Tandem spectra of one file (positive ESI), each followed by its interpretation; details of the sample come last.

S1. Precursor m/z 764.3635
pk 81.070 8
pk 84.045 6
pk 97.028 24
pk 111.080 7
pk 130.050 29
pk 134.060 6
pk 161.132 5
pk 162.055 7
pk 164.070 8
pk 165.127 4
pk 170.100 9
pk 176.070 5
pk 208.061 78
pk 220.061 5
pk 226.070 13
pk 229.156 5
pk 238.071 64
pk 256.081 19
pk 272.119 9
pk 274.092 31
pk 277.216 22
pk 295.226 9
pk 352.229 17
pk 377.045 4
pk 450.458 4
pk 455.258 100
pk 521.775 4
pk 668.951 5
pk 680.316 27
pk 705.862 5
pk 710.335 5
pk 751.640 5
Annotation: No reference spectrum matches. Formula: undetermined. Small ions: 130.050 C5H8NO3+, 84.045 C4H6NO+, 81.070 C6H9+. Retention 3.9 min.

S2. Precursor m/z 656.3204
pk 79.949 2
pk 141.931 3
pk 201.031 4
pk 278.073 5
pk 287.161 3
pk 312.061 9
pk 349.235 39
pk 383.223 24
pk 424.253 4
pk 453.338 3
pk 527.275 87 [C24H44N2NaO7S+ loss of C5H7NO3]
pk 533.676 3
pk 562.902 3
pk 638.300 3
pk 656.319 100 [C29H51N3NaO10S+ precursor]
Annotation: C29H51N3NaO10S+; most likely C29H51N3O10S as [M+Na]+. No structure assigned. This ion alone may not settle the call. (p = 0.74). Retention 4.0 min.

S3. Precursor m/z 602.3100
pk 81.070 7 [C6H9+]
pk 93.070 3
pk 95.086 6 [C7H11+]
pk 105.070 2
pk 111.080 2
pk 114.037 2
pk 116.016 2
pk 133.101 2
pk 135.117 2
pk 147.117 2
pk 149.133 2
pk 162.022 2
pk 165.127 2
pk 169.092 3
pk 170.100 41 [C9H16NS+]
pk 173.133 3
pk 209.154 4
pk 215.049 2
pk 216.057 5
pk 231.043 5
pk 233.059 3
pk 272.119 32 [C18H14N3+]
pk 273.127 5
pk 277.216 11 [C18H29O2+]
pk 295.226 3
pk 309.188 2
pk 326.215 3
pk 334.220 3
pk 335.204 4
pk 352.231 20 [C20H34NO2S+]
pk 370.242 5
pk 380.226 2
pk 409.251 3
pk 455.258 100 [C23H39N2O5S+ loss of C5H9NO4]
pk 527.279 4
pk 602.307 3 [C28H48N3O9S+ precursor]
Annotation: Best ion formula, uncertain: C28H48N3O9S+. This scan alone may not settle the call. (p = 0.82). Retention 4.0 min.

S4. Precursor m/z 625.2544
pk 93.070 2
pk 119.049 3
pk 121.065 32 [C8H9O+]
pk 133.029 3
pk 136.076 6 [C8H10NO+]
pk 137.059 5 [C8H9O2+]
pk 138.091 6 [C8H12NO+]
pk 147.045 2
pk 149.060 8 [C9H9O2+]
pk 150.067 6
pk 164.071 6 [C9H10NO2+]
pk 175.039 11 [C10H7O3+]
pk 177.055 6 [C10H9O3+]
pk 181.050 3
pk 187.040 3
pk 201.055 19 [C12H9O3+]
pk 233.059 3
pk 247.076 2
pk 250.063 2
pk 265.085 11 [C17H13O3+]
pk 292.072 8
pk 293.080 23 [C18H13O4+]
pk 297.110 3
pk 307.095 35 [C19H15O4+]
pk 308.067 43 [C18H12O5+•]
pk 319.059 3
pk 323.091 8 [C19H15O5+]
pk 325.107 82 [C19H17O5+]
pk 336.061 3
pk 351.086 100 [C20H15O6+]
pk 460.275 2
pk 462.191 24 [C27H28NO6+ loss of C9H9NO2]
pk 488.171 18 [C28H26NO7+ loss of C8H11NO]
pk 496.256 3
pk 617.675 2
pk 625.260 3 [C36H37N2O8+ precursor]
Annotation: Likely Grossamide or its isomer, COc1cc(C2Oc3c(OC)cc(C=CC(=O)NCCc4ccc(O)cc4)cc3C2C(=O)NCCc2ccc(O)cc2)ccc1O or a close isomer (C36H36N2O8, [M+H]+). (p = 0.86). Retention 4.0 min.
Structure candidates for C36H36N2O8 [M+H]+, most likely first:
- 0.36 Grossamide or its isomer, COc1cc(C2Oc3c(OC)cc(C=CC(=O)NCCc4ccc(O)cc4)cc3C2C(=O)NCCc2ccc(O)cc2)ccc1O
- 0.05 COc1cc(C=C(C(=O)NCCc2ccc(O)cc2)C(=Cc2ccc(O)c(OC)c2)C(=O)NCCc2ccc(O)cc2)ccc1O
- 0.03 COc1cc(O)cc(C2Oc3c(OC)cc(C=CC(=O)NCCc4ccc(O)cc4)cc3C2C(=O)NCCc2ccc(O)cc2)c1
- 0.56 none of these

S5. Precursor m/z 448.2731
pk 79.054 6 [C6H7+]
pk 81.070 11 [C6H9+]
pk 83.086 5 [C6H11+]
pk 93.070 11 [C7H9+]
pk 95.049 4 [C6H7O+]
pk 95.086 13 [C7H11+]
pk 97.101 6 [C7H13+]
pk 105.070 6 [C8H9+]
pk 107.086 8 [C8H11+]
pk 109.101 14 [C8H13+]
pk 113.096 4 [C7H13O+]
pk 119.086 7 [C9H11+]
pk 121.101 10 [C9H13+]
pk 122.027 24 [C3H8NO2S+]
pk 123.117 5 [C9H15+]
pk 125.096 5 [C8H13O+]
pk 129.073 9 [C7H13S+]
pk 133.065 4 [C9H9O+]
pk 133.101 7 [C10H13+]
pk 135.117 8 [C10H15+]
pk 137.096 7 [C9H13O+]
pk 139.112 9 [C9H15O+]
pk 147.117 9 [C11H15+]
pk 149.133 6 [C11H17+]
pk 151.112 8 [C10H15O+]
pk 161.133 7 [C12H17+]
pk 165.127 10 [C11H17O+]
pk 173.117 5 [C9H17O3+]
pk 231.211 10 [C17H27+]
pk 241.195 5 [C18H25+]
pk 249.221 19 [C17H29O+ loss of C5H13NO5S]
pk 259.206 8
pk 277.216 90 [C18H29O2+ loss of C4H13NO4S]
pk 295.226 54 [C18H31O3+ loss of C4H11NO3S]
pk 309.242 100 [C19H33O3+ loss of C3H9NO3S]
pk 327.253 8 [C19H35O4+ loss of C3H7NO2S]
Annotation: Best ion formula, uncertain: C22H42NO6S+. (p = 0.56). Retention 4.0 min.

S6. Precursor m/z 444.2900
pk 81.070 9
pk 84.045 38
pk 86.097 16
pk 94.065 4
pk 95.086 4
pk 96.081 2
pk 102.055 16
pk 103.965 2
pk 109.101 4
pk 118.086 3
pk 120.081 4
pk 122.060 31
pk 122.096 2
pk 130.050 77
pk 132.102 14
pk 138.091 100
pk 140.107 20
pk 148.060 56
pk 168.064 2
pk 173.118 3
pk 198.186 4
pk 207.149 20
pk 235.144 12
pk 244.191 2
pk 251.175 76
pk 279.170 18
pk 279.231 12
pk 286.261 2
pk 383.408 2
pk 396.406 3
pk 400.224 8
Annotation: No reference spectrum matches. Formula: undetermined. Small ions: 130.050 C5H8NO3+, 102.055 C4H8NO2+, 86.097 C5H12N+, 84.045 C4H6NO+, 81.070 C6H9+. Retention 4.1 min.

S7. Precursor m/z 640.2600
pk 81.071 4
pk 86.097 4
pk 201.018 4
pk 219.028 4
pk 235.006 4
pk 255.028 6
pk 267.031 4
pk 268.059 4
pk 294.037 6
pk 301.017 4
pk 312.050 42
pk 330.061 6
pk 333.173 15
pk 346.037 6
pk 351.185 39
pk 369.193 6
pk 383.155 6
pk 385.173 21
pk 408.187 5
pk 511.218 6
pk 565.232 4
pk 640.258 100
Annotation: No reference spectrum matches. Formula: undetermined. Precursor loses C5H7NO3 to 511.218. Small ions: 86.097 C5H12N+, 81.071 C6H9+. Retention 4.1 min.

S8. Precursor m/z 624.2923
pk 191.042 2
pk 217.060 2
pk 221.053 7 [C8H10N2NaO4+]
pk 251.064 3
pk 278.074 13
pk 296.085 2
pk 349.182 7
pk 351.196 18
pk 477.238 10
pk 495.250 80 [C23H40N2NaO6S+ loss of C5H7NO3]
pk 549.255 2
pk 579.269 8 [C27H44N2NaO8S+ loss of CH3NO]
pk 599.859 2
pk 606.280 3
pk 607.262 2
pk 624.293 100 [C28H47N3NaO9S+ precursor]
Annotation: Best ion formula, uncertain: C28H47N3NaO9S+. Likely class: Carboxylic acids and derivatives. (p = 0.83). Retention 4.1 min.

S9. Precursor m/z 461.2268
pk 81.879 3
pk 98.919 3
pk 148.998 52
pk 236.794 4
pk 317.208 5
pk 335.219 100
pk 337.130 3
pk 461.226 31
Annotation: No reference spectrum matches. Ranked ion formulas (unconfirmed): C24H33N2O7+, score 0.11. Retention 4.1 min.

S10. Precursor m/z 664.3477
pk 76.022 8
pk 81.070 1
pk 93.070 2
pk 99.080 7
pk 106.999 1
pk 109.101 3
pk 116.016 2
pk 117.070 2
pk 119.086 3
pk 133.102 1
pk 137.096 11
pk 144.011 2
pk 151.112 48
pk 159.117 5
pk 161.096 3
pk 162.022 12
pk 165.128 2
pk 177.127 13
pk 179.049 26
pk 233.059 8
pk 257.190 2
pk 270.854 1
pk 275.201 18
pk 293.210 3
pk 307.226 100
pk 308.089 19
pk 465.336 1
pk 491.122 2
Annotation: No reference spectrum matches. Ranked ion formulas (unconfirmed): C39H54NO4S2+, score 0.15. Small ions: 159.117 C12H15+. Retention 4.1 min.

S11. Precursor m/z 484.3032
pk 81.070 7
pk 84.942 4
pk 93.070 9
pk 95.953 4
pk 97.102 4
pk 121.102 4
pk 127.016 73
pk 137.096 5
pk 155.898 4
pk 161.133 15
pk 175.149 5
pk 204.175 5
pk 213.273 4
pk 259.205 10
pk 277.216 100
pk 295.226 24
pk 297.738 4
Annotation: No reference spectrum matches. Ranked ion formulas (unconfirmed): C22H47NO8P+, score 0.40. Small ions: 161.133 C12H17+, 93.070 C7H9+, 81.070 C6H9+. Retention 4.1 min.

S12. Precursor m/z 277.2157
pk 79.054 12 [C6H7+ loss of C12H22O2]
pk 81.070 18 [C6H9+ loss of C12H20O2]
pk 83.086 6 [C6H11+ loss of C12H18O2]
pk 87.044 57 [C4H7O2+ loss of C14H22]
pk 91.054 5 [C7H7+ loss of C11H22O2]
pk 93.070 27 [C7H9+ loss of C11H20O2]
pk 95.086 11 [C7H11+ loss of C11H18O2]
pk 97.065 5 [C6H9O+ loss of C12H20O]
pk 99.081 2
pk 105.070 10 [C8H9+ loss of C10H20O2]
pk 107.086 18 [C8H11+ loss of C10H18O2]
pk 109.101 13 [C8H13+ loss of C10H16O2]
pk 111.080 22 [C7H11O+ loss of C11H18O]
pk 117.070 4 [C9H9+ loss of C9H20O2]
pk 121.101 14 [C9H13+ loss of C9H16O2]
pk 123.117 4
pk 133.101 12 [C10H13+ loss of C8H16O2]
pk 133.972 2
pk 135.116 18 [C10H15+ loss of C8H14O2]
pk 145.102 3
pk 147.117 10 [C11H15+ loss of C7H14O2]
pk 149.132 10 [C11H17+ loss of C7H12O2]
pk 151.111 4 [C10H15O+ loss of C8H14O]
pk 158.082 6
pk 161.133 6 [C12H17+ loss of C6H12O2]
pk 165.129 3
pk 172.097 100
pk 179.143 4
pk 185.133 3
pk 216.833 2
pk 241.194 3
pk 259.205 4
pk 277.216 54 [C18H29O2+ precursor]
Annotation: The ion is C18H29O2+. This scan alone may not settle the call. (p = 0.91). Retention 4.1 min.

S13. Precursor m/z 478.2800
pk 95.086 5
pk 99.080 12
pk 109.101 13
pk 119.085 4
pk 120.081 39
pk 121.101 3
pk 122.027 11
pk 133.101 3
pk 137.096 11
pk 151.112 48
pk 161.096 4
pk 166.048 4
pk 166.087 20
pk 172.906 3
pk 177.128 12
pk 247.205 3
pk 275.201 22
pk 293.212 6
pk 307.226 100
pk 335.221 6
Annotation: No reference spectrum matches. Ranked ion formulas (unconfirmed): C26H40NO7+, score 0.73. If C26H40NO7+: peaks explained: 335.221 C20H31O4+, 307.226 C19H31O3+, 293.212 C18H29O3+, 275.201 C18H27O2+, 177.128 C12H17O+, 166.087 C9H12NO2+, 151.112 C10H15O+, 137.096 C9H13O+, 120.081 C8H10N+, 119.085 C9H11+, 109.101 C8H13+, 99.080 C6H11O+, 95.086 C7H11+. Precursor loses C8H13NO5 to 275.201. Retention 4.1 min.

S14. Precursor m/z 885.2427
pk 109.029 4 [C6H5O2+]
pk 114.996 1
pk 117.034 1
pk 127.039 2
pk 145.028 13 [C9H5O2+]
pk 149.021 7 [C6H6NaO3+]
pk 169.050 3 [C8H9O4+]
pk 177.055 35 [C10H9O3+]
pk 177.791 1
pk 199.037 15 [C10H8NaO3+]
pk 217.047 1
pk 249.076 1
pk 259.059 1
pk 329.085 5
pk 343.079 56 [C16H16NaO7+]
pk 378.186 1
pk 385.089 7 [C18H18NaO8+]
pk 407.291 1
pk 481.425 1
pk 489.967 1
pk 560.853 1
pk 579.147 5
pk 597.156 7 [C28H30NaO13+]
pk 642.923 1
pk 718.128 1
pk 885.244 100 [C40H46NaO21+ precursor]
Annotation: [M+Na]+ of C40H46O21; a weak lead is COc1cc(C=CC(=O)OCC2OC(COC(C)=O)(OC3OC(COC(C)=O)C(O)C(OC(C)=O)C3OC(C)=O)C(OC(=O)C=Cc3ccc(O)c(OC)c3)C2O)ccc1O or something close to it. (p = 0.53). Retention 4.1 min.
Structure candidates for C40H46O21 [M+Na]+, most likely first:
- 0.30 COc1cc(C=CC(=O)OCC2OC(COC(C)=O)(OC3OC(COC(C)=O)C(OC(C)=O)C(O)C3OC(C)=O)C(OC(=O)C=Cc3ccc(O)c(OC)c3)C2O)ccc1O
- 0.19 COc1cc(C=CC(=O)OCC2OC(COC(C)=O)(OC3OC(COC(C)=O)C(O)C(OC(C)=O)C3OC(C)=O)C(OC(=O)C=Cc3ccc(O)c(OC)c3)C2O)ccc1O
- 0.12 COc1cc(C=CC(=O)OCC2OC(COC(C)=O)(OC3OC(COC(C)=O)C(OC(C)=O)C(OC(C)=O)C3O)C(OC(=O)C=Cc3ccc(O)c(OC)c3)C2O)ccc1O
- 0.06 COc1cc(C=CC(=O)OCC2OC(CO)(OC3OC(COC(C)=O)C(OC(C)=O)C(OC(C)=O)C3OC(C)=O)C(OC(=O)C=Cc3ccc(O)c(OC)c3)C2O)ccc1O
- 0.33 none of these

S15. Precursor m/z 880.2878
pk 81.034 2
pk 99.044 1
pk 109.028 17 [C6H5O2+]
pk 117.034 2
pk 127.039 8 [C6H7O3+]
pk 145.028 18 [C9H5O2+]
pk 169.050 16 [C8H9O4+]
pk 177.055 100 [C10H9O3+]
pk 229.071 1
pk 285.076 4
pk 303.086 5 [C16H15O6+]
pk 345.097 7 [C18H17O7+]
pk 447.347 1
pk 557.165 2
Annotation: [M+NH4]+ of C40H46O21; a weak lead is COc1cc(C=CC(=O)OCC2OC(COC(C)=O)(OC3OC(COC(C)=O)C(O)C(OC(C)=O)C3OC(C)=O)C(OC(=O)C=Cc3ccc(O)c(OC)c3)C2O)ccc1O or something close to it. (p = 0.53). Retention 4.1 min.
Structure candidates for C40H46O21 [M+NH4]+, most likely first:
- 0.30 COc1cc(C=CC(=O)OCC2OC(COC(C)=O)(OC3OC(COC(C)=O)C(OC(C)=O)C(O)C3OC(C)=O)C(OC(=O)C=Cc3ccc(O)c(OC)c3)C2O)ccc1O
- 0.19 COc1cc(C=CC(=O)OCC2OC(COC(C)=O)(OC3OC(COC(C)=O)C(O)C(OC(C)=O)C3OC(C)=O)C(OC(=O)C=Cc3ccc(O)c(OC)c3)C2O)ccc1O
- 0.09 COc1cc(C=CC(=O)OCC2OC(COC(C)=O)(OC3OC(COC(C)=O)C(OC(C)=O)C(OC(C)=O)C3O)C(OC(=O)C=Cc3ccc(O)c(OC)c3)C2O)ccc1O
- 0.42 none of these

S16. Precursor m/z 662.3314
pk 76.022 12 [C2H6NS+]
pk 89.060 3
pk 95.086 9 [C7H11+]
pk 99.080 3
pk 109.101 12 [C8H13+]
pk 116.016 3
pk 119.085 9 [C9H11+]
pk 120.081 3
pk 130.050 3
pk 137.096 32 [C9H13O+]
pk 144.012 4 [C5H6NO2S+]
pk 162.022 22 [C5H8NO3S+]
pk 168.084 10 [C9H14NS+]
pk 169.122 5 [C10H17O2+]
pk 179.048 19
pk 187.053 4
pk 201.149 5 [C11H21O3+]
pk 231.043 13
pk 233.059 17
pk 271.111 3
pk 285.127 11
pk 305.210 4
pk 307.174 3
pk 308.090 5
pk 337.183 4
pk 348.200 22 [C20H30NO2S+]
pk 380.227 25
pk 408.220 4
pk 412.251 5 [C22H38NO4S+]
pk 434.075 3
pk 436.734 3
pk 451.231 3
pk 465.239 4
pk 483.249 30 [C27H35N2O6+ loss of C3H17NO5S]
pk 515.279 100 [C25H43N2O7S+ loss of C5H9NO4]
pk 587.297 15 [C28H47N2O9S+ loss of C2H5NO2]
Annotation: Best ion formula, uncertain: C30H52N3O11S+. (p = 0.77). Retention 4.2 min.

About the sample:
Organism or sample type: Zea mays
MS platform: Q-Exactive
Preparation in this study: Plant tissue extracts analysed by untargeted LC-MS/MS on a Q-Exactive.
Material: seed
Treatment: uninoculated control
Time: time point T3
Title: Corn Time Laps II
